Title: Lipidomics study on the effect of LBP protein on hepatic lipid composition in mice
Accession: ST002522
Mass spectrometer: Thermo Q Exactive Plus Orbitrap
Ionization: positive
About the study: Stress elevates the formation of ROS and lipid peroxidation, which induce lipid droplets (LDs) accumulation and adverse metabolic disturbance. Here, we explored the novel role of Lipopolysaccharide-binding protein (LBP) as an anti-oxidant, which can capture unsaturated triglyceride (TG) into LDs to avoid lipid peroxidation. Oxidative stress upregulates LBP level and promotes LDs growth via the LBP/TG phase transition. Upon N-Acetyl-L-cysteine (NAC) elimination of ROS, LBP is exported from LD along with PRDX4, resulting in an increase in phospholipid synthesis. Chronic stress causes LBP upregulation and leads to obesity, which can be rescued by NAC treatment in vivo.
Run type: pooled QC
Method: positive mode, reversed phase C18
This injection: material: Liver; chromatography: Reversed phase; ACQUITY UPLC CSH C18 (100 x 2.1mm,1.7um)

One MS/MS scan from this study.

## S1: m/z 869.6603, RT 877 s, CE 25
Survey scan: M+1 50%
1. 75.1001=1
2. 79.0544=1 C6H7+
3. 81.0703=2 C6H9+
4. 83.0858=1 C6H11+
5. 93.0701=1 C7H9+
6. 95.0858=2 C7H11+
7. 107.0857=1 C8H11+
8. 109.1012=1 C8H13+
9. 121.1011=1 C9H13+
10. 123.1168=1 C9H15+
11. 135.1165=1 C10H15+
12. 273.1819=1 C16H26NaO2+
13. 293.2072=1
14. 301.2110=1
15. 319.2240=1 C18H32NaO3+
16. 567.4388=3 C35H60NaO4+
17. 569.4531=2 C35H62NaO4+
18. 577.5144=1
19. 587.4672=1
20. 589.4191=6
21. 591.4354=3
22. 597.4866=2
23. 599.5013=1 C37H68NaO4+
24. 613.4800=6 C37H66NaO5+
25. 619.4691=5 C39H64NaO4+
26. 621.4850=2 C39H66NaO4+
27. 643.4714=1
28. 869.6723=100 precursor
Best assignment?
Tentative composition C55H90NaO6+.
